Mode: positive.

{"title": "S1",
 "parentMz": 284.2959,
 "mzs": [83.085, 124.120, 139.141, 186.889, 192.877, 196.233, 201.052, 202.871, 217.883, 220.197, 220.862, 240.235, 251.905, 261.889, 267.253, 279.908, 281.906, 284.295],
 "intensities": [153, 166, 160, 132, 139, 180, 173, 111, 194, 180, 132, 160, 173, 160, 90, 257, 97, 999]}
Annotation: Ion formula probably C18H38NO+. This scan alone may not settle the call. Some main peaks are unassigned, so the spectrum may be mixed. Retention time: 8.5 min.

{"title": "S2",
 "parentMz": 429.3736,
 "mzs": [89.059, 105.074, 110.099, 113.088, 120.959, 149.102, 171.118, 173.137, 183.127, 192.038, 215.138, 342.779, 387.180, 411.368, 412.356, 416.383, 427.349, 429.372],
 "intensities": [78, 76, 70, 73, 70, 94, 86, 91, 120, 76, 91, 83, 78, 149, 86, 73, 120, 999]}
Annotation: Ion formula probably C29H49O2+. This scan alone may not settle the call. Retention time: 8.6 min.

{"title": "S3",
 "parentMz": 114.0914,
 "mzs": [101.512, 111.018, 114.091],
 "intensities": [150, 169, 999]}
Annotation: Ion formula probably C6H12NO+. This scan alone may not settle the call. Retention time: 8.6 min.

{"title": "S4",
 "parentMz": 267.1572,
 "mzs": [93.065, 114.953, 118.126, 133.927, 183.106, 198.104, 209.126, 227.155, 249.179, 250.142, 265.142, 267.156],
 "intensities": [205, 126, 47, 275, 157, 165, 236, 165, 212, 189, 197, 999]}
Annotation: The ion is C15H23O4+. This scan alone may not settle the call. Retention time: 8.6 min.

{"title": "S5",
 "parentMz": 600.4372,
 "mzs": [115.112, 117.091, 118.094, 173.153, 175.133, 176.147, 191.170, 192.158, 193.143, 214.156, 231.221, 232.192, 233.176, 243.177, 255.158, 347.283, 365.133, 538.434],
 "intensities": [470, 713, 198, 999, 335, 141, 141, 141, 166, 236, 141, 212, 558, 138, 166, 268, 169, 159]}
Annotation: Ranked ion formulas (unconfirmed): C33H63NO6P+, score 0.25. Retention time: 8.7 min.

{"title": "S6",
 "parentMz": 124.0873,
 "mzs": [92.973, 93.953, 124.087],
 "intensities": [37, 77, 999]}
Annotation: Ion formula probably C6H10N3+. This scan alone may not settle the call. Retention time: 8.8 min.

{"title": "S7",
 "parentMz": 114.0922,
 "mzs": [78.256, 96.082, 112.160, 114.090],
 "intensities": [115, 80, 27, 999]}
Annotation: The ion is C6H12NO+. This scan alone may not settle the call. Retention time: 8.8 min.

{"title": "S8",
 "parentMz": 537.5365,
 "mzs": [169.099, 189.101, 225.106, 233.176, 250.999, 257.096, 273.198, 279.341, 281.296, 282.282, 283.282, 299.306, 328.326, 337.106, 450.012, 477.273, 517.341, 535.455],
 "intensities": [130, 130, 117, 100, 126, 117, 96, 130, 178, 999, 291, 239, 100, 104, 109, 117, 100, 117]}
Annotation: The ion is C34H69N2O2+. This scan alone may not settle the call. Retention time: 8.8 min.

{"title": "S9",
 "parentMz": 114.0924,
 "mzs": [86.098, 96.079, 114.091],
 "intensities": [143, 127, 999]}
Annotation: The ion is C6H12NO+. Estimated probability 0.99. Retention time: 9.0 min.
Annotated peaks: m/z 86.098 C5H12N+ (loss of CO); m/z 114.091 C6H12NO+ (precursor)
Possible structures for C6H11NO [M+H]+ (probability): N-Formylpiperidine, O=CN1CCCCC1 0.13; other 0.87

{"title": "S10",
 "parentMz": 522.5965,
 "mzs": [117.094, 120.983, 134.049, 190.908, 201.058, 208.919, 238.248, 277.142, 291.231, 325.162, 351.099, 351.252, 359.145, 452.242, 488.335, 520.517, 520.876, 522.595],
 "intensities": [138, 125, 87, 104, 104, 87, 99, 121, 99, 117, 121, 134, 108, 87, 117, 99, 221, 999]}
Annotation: Ion formula probably C36H76N+. Some main peaks are unassigned, so the spectrum may be mixed. Retention time: 9.0 min.

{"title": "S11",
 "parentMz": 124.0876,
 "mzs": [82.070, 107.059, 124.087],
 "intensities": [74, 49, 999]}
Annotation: The ion is C6H10N3+. This scan alone may not settle the call. Retention time: 9.1 min.

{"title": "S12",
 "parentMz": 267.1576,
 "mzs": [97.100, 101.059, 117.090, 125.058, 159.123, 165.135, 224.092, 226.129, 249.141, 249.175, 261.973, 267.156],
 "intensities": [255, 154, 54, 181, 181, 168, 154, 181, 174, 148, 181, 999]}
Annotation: Ion formula probably C15H23O4+. This scan alone may not settle the call. Retention time: 9.3 min.

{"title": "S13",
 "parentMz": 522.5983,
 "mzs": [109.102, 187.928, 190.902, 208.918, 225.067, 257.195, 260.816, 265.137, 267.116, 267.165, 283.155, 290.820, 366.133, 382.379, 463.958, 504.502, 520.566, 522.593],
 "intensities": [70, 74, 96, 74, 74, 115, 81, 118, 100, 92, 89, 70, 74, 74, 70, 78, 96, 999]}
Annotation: Ion formula probably C36H76N+. This scan alone may not settle the call. Retention time: 9.5 min.

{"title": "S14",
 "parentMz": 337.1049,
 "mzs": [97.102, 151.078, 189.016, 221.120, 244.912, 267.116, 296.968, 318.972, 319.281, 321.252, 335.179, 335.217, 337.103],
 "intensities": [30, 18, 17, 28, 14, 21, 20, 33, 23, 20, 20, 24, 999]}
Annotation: Ion formula probably C18H18NaO5+. Another ion of the same compound would help confirm this. Retention time: 9.5 min.

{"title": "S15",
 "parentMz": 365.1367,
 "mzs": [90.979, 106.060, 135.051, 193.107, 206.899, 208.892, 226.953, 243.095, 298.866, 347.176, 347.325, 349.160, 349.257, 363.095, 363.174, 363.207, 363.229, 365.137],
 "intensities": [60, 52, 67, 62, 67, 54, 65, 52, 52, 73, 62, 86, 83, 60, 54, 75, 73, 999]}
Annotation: Ion formula probably C20H22NaO5+. Another ion of the same compound would help confirm this. Retention time: 9.6 min.

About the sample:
Organism: Homo sapiens
Instrument: maXis
Clinical group: healthy
Method: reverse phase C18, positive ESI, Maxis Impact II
Material: skin swab, upper back
Time: Week 11
Dataset: Lululemon clothes study
